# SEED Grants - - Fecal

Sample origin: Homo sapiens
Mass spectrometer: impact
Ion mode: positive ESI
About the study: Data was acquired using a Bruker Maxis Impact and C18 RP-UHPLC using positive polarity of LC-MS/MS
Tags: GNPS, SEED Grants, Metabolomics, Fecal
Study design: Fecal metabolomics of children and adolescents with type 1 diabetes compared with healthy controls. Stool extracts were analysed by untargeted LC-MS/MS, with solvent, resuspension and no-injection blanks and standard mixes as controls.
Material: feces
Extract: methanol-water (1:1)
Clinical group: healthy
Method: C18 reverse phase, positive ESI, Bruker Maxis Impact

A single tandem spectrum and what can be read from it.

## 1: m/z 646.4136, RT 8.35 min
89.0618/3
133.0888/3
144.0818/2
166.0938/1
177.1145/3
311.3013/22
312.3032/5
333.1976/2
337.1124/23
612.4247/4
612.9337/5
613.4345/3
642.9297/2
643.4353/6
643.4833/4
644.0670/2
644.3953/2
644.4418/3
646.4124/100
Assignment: Precursor loses H2S to 612.4247. By mass alone: 89.0618 C4H9O2+.
